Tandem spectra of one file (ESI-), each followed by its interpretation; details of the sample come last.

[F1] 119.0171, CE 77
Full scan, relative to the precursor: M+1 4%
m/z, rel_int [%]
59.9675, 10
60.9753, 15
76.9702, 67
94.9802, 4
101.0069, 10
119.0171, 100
Tentative composition C4H7O2S-. Likely class: Sulfonyls. Estimated probability 0.51. tR 18.4 min.
Peaks: m/z 60.9753 CHOS- (C3H6O lost); m/z 76.9702 CHO2S- (C3H6 lost); m/z 101.0069 C4H5OS- (H2O lost); m/z 119.0171 C4H7O2S- precursor

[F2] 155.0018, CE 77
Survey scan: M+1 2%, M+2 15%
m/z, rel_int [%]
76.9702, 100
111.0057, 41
Tentative composition C3H7O5S-. This scan alone may not settle the call. Estimated probability 0.87. tR 18.4 min.
Peaks: m/z 76.9702 CHO2S- (C2H6O3 lost)

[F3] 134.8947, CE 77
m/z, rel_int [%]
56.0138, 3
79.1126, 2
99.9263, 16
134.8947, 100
Likely inorganic or metal-containing ion. This scan alone may not settle the call. Estimated probability 0.78. The spectrum may be mixed. tR 18.5 min.

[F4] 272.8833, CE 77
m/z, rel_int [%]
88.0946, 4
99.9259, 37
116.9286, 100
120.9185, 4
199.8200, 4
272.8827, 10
Likely inorganic or metal-containing ion. Estimated probability 0.65. tR 18.5 min.

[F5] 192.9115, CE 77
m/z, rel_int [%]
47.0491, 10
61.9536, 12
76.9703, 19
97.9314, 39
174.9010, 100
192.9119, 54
Likely inorganic or metal-containing ion. This scan alone may not settle the call. Estimated probability 0.78. tR 18.5 min.

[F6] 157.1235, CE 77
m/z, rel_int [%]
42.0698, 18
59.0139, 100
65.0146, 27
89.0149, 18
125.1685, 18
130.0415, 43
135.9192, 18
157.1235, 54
Likely formula C9H18O2 ([M-H]-, ion C9H17O2-). The spectrum may be mixed. tR 18.5 min.

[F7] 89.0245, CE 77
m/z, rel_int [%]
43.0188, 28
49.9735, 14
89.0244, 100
The ion is C3H5O3-. This scan alone may not settle the call. Estimated probability 0.98. tR 18.5 min.
Peaks: m/z 43.0188 C2H3O- (CH2O2 lost); m/z 89.0244 C3H5O3- precursor

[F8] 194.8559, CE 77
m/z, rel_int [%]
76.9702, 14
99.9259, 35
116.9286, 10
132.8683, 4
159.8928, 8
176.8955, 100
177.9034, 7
Likely inorganic or metal-containing ion. Estimated probability 0.80. The spectrum may be mixed. tR 18.5 min.

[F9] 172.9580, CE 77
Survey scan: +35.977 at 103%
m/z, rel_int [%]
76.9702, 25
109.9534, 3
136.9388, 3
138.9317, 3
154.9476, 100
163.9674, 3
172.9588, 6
Tentative composition C2H5O5S2-. This scan alone may not settle the call. Estimated probability 0.81. tR 18.5 min.
Peaks: m/z 76.9702 CHO2S- (CH4O3S lost); m/z 154.9476 C2H3O4S2- (H2O lost); m/z 172.9588 C2H5O5S2- precursor

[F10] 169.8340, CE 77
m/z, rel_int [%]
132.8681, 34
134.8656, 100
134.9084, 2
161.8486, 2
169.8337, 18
Likely inorganic or metal-containing ion. This scan alone may not settle the call. Estimated probability 0.78. tR 18.5 min.

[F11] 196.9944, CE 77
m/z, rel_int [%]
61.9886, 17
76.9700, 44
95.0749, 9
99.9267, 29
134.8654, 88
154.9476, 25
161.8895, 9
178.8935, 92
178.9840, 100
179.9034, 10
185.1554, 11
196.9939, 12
Likely inorganic or metal-containing ion. Estimated probability 0.80. The spectrum may be mixed. tR 18.4 min.

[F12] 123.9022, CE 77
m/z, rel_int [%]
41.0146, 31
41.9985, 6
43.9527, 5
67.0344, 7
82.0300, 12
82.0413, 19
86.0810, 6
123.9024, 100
Unassigned. tR 18.5 min.

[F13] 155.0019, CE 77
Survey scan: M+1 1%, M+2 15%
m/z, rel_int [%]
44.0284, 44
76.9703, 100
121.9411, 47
Tentative composition C3H7O5S-. Estimated probability 0.74. tR 18.5 min.
Structure candidates for C3H8O5S [M-H]-, most likely first: methyl 2,2-dihydroxyethanesulfonate, COS(=O)(=O)CC(O)O, p=0.12; 2-hydroxypropan-2-yl hydrogen sulfate, CC(C)(O)OS(=O)(=O)O, p=0.03; not listed, p=0.85
Peaks: m/z 76.9703 CHO2S- (C2H6O3 lost)

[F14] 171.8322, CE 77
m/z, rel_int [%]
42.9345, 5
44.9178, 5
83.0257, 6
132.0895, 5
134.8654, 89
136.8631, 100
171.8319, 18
Likely inorganic or metal-containing ion. This scan alone may not settle the call. Estimated probability 0.78. tR 18.5 min.

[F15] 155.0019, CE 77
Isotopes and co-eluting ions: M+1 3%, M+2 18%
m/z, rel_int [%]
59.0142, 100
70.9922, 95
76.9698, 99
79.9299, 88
Tentative composition C3H7O5S-. Estimated probability 0.89. tR 18.5 min.
Peaks: m/z 59.0142 C2H3O2- (CH4O3S lost); m/z 76.9698 CHO2S- (C2H6O3 lost)

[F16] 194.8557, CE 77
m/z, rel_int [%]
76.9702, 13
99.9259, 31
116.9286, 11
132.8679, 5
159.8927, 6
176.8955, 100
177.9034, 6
Likely inorganic or metal-containing ion. Estimated probability 0.80. The spectrum may be mixed. tR 18.5 min.

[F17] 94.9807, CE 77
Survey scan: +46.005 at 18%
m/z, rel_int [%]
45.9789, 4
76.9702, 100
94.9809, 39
The ion is CH3O3S-. This scan alone may not settle the call. Estimated probability 0.94. tR 18.5 min.
Structure candidates for CH4O3S [M-H]-, most likely first: Methanesulfonic acid, CS(=O)(=O)O, p=0.23; C=S(=O)(O)O, p=0.04; not listed, p=0.73
Peaks: m/z 76.9702 CHO2S- (H2O lost); m/z 94.9809 CH3O3S- precursor

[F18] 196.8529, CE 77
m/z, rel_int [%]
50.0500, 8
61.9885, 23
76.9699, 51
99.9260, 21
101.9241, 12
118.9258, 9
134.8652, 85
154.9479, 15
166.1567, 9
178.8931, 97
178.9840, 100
Likely inorganic or metal-containing ion. Estimated probability 0.80. The spectrum may be mixed. tR 18.4 min.

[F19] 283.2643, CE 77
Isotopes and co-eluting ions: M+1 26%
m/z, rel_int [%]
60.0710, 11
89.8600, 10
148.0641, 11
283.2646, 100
The ion is C18H35O2-. tR 18.4 min.

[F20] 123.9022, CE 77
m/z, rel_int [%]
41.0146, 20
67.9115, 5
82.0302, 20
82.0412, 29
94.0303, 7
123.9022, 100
No annotation. tR 18.5 min.

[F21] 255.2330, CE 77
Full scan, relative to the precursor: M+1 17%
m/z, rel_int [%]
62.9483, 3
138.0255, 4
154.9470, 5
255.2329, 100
The ion is C16H31O2-. tR 18.5 min.

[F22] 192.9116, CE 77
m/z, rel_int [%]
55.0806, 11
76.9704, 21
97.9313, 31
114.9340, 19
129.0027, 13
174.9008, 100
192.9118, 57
Likely inorganic or metal-containing ion. This scan alone may not settle the call. Estimated probability 0.78. tR 18.5 min.

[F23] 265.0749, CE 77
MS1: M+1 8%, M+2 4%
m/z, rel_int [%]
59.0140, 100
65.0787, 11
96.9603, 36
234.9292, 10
Tentative composition C10H17O6S-. Estimated probability 0.83. tR 18.5 min.
Peaks: m/z 59.0140 C2H3O2-; m/z 96.9603 HO4S-

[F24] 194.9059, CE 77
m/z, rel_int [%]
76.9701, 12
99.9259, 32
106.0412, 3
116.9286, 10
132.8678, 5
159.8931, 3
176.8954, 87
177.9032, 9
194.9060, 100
Likely inorganic or metal-containing ion. Estimated probability 0.80. tR 18.5 min.

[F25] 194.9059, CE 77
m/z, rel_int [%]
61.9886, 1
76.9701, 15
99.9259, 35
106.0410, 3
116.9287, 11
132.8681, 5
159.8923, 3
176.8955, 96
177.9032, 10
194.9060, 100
Likely inorganic or metal-containing ion. Estimated probability 0.80. tR 18.5 min.

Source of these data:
Sample origin: Escherichia coli
MS platform: Thermo Orbitrap Exploris 240
Preparation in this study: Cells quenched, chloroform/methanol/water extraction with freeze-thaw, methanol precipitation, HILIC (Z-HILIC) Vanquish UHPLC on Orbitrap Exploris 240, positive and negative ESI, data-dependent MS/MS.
Treatment: untreated growth control
Material: bacterial cell pellet
Time: 2 h
Strain: clinical isolate
Run details: sample source: E coli bacteria medium supernatant
Dataset: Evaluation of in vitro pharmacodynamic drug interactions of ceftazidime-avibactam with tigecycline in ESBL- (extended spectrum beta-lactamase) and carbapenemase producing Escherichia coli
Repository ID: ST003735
